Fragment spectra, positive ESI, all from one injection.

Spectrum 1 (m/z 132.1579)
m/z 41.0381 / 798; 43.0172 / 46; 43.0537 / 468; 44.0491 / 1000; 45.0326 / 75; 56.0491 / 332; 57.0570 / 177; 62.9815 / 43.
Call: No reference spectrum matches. No formula scored well. RT = 122 s

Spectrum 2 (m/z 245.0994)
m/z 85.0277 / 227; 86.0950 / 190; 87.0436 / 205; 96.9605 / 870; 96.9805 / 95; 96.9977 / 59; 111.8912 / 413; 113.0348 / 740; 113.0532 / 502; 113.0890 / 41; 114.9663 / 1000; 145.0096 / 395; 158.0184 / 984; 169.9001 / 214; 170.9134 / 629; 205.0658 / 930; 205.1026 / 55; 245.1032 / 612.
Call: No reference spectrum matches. No formula scored well. Low-mass fragments fit 87.0436 C4H7O2+, 86.0950 C5H12N+. RT = 127 s

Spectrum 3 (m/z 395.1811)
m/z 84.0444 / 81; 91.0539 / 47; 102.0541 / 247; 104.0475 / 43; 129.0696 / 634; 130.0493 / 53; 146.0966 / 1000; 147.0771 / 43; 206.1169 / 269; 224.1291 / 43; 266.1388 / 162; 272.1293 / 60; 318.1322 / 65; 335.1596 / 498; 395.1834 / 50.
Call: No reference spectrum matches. Candidate ion formulas, none certain: C19H27N2O7+ 0.19. Losses from the precursor: C2H4O2 to 335.1596, C5H7NO3 to 266.1388. Low-mass fragments fit 146.0966 C10H12N+, 130.0493 C5H8NO3+, 129.0696 C10H9+, 102.0541 C4H8NO2+, 84.0444 C4H6NO+. RT = 308 s

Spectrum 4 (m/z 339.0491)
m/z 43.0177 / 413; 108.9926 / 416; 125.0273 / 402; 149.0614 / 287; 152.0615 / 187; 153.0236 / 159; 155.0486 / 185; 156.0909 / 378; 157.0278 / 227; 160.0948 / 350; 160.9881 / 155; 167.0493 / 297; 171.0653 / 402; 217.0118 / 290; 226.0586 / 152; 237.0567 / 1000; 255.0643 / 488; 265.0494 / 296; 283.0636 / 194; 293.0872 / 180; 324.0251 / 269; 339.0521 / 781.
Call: Tentative composition C18H11O7+. RT = 363 s

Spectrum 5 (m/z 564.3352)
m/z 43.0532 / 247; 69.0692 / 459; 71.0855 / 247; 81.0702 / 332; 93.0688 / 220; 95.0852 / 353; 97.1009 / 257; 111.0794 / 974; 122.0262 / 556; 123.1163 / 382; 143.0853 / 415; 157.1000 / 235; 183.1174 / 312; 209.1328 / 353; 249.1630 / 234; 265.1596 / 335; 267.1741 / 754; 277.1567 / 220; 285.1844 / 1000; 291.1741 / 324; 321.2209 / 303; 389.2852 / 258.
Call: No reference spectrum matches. Candidate ion formulas, none certain: C31H50NO6S+ 0.33. Low-mass fragments fit 143.0853 C11H11+, 123.1163 C9H15+, 97.1009 C7H13+, 95.0852 C7H11+, 81.0702 C6H9+, 71.0855 C5H11+, 69.0692 C5H9+, 43.0532 C3H7+. RT = 400 s

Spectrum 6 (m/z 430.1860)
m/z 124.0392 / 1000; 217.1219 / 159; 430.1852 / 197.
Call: Likely formula C23H27NO7 ([M+H]+, ion C23H28NO7+). RT = 418 s.
Peak formulas, by exact mass: 430.1852 = C23H28NO7+ (precursor); 217.1219 = C14H17O2+; 124.0392 = C6H6NO2+

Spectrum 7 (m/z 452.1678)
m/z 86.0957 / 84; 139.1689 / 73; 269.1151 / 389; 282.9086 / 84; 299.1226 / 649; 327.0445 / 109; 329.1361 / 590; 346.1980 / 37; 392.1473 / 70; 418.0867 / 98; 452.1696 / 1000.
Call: Likely formula C23H27NO7 ([M+Na]+, ion C23H27NNaO7+). Another ion of the same compound would help confirm this. RT = 421 s.
Peak formulas, by exact mass: 452.1696 = C23H27NNaO7+ (precursor); 327.0445 = C15H12NaO7+ (C8H15N lost); 299.1226 = C16H20NaO4+ (C7H7NO3 lost); 86.0957 = C5H12N+

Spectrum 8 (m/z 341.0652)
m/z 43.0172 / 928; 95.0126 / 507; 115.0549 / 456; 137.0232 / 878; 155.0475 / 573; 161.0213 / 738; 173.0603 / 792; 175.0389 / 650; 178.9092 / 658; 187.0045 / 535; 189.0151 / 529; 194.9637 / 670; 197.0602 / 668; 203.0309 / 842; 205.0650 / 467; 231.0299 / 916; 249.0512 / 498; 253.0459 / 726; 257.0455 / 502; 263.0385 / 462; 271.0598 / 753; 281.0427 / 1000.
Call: Tentative composition C18H13O7+. RT = 447 s.
Peak formulas, by exact mass: 281.0427 = C16H9O5+ (C2H4O2 lost); 271.0598 = C15H11O5+ (C3H2O2 lost); 257.0455 = C14H9O5+ (C4H4O2 lost); 231.0299 = C12H7O5+ (C6H6O2 lost); 205.0650 = C15H9O+ (C3H4O6 lost); 197.0602 = C13H9O2+ (C5H4O5 lost); 175.0389 = C10H7O3+ (C8H6O4 lost); 173.0603 = C11H9O2+ (C7H4O5 lost); 155.0475 = C11H7O+ (C7H6O6 lost); 137.0232 = C7H5O3+; 115.0549 = C9H7+; 95.0126 = C5H3O2+; 43.0172 = C2H3O+

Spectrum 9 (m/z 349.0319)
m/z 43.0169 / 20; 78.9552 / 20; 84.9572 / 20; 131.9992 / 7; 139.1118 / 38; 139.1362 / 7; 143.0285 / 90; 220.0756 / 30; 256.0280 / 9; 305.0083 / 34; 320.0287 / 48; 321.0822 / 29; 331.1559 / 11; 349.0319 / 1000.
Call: The ion is C17H10NaO7+. Another ion of the same compound would help confirm this. RT = 452 s

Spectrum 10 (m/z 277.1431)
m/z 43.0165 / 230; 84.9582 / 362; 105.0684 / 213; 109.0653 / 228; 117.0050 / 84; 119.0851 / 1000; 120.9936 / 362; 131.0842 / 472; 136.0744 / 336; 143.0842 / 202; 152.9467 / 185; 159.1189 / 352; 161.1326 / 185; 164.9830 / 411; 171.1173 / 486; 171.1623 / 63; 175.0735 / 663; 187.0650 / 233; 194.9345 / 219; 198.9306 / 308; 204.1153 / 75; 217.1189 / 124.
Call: Likely formula C16H20O4 ([M+H]+, ion C16H21O4+). RT = 519 s.
Peak formulas, by exact mass: 175.0735 = C11H11O2+ (C5H10O2 lost); 171.1173 = C13H15+ (C3H6O4 lost); 161.1326 = C12H17+ (C4H4O4 lost); 143.0842 = C11H11+ (C5H10O4 lost); 131.0842 = C10H11+ (C6H10O4 lost); 119.0851 = C9H11+ (C7H10O4 lost); 109.0653 = C7H9O+ (C9H12O3 lost); 105.0684 = C8H9+ (C8H12O4 lost); 43.0165 = C2H3O+

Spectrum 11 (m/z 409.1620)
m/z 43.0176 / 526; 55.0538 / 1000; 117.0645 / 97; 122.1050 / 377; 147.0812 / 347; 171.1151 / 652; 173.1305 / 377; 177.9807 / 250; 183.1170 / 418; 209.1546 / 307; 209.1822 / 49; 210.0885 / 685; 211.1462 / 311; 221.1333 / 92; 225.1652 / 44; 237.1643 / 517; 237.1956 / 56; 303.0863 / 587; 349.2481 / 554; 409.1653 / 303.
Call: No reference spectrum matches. No formula scored well. Low-mass fragments fit 117.0645 C4H9N2O2+, 55.0538 C4H7+, 43.0176 C2H3O+. RT = 521 s

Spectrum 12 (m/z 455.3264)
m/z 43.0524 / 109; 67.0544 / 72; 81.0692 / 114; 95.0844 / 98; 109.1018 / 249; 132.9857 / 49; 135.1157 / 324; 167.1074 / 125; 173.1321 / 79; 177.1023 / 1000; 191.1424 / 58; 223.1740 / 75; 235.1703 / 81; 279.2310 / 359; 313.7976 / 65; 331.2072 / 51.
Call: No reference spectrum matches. Candidate ion formulas, none certain: C28H43N2O3+ 0.37. Low-mass fragments fit 173.1321 C13H17+, 109.1018 C8H13+, 67.0544 C5H7+. RT = 542 s

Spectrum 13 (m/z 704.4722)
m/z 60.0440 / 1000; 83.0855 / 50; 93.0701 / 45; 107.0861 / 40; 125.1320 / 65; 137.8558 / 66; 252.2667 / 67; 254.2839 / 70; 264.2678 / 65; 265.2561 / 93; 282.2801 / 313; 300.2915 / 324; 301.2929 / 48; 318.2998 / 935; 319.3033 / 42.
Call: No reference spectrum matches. Candidate ion formulas, none certain: C40H66NO9+ 0.34. Low-mass fragments fit 125.1320 C9H17+, 60.0440 C2H6NO+. RT = 557 s

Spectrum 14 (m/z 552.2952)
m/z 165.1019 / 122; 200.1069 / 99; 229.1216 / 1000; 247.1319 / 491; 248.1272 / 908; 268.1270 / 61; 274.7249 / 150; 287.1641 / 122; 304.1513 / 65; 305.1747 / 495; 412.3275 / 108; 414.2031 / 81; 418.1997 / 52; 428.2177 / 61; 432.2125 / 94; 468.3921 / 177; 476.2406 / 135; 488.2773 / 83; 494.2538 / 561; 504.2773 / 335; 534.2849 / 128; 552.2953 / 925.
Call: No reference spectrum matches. Candidate ion formulas, none certain: C27H47NNaO7S+ 0.16. Losses from the precursor: H2O to 534.2849. RT = 569 s

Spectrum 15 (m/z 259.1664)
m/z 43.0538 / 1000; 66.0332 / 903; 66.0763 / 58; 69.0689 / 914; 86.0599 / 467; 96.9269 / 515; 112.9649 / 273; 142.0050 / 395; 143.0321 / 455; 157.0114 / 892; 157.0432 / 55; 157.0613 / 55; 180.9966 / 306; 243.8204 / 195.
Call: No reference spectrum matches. No formula scored well. Low-mass fragments fit 86.0599 C4H8NO+, 69.0689 C5H9+, 43.0538 C3H7+. RT = 577 s

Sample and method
Organism or sample type: Aspergillus section Flavi
MS platform: Agilent Quadrupole Time-of-Flight LC/MS
Material: agar culture plugs
Time: 7 days
Extract: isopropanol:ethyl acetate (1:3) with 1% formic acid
Medium: Czapek yeast agar (CYA)
Dataset: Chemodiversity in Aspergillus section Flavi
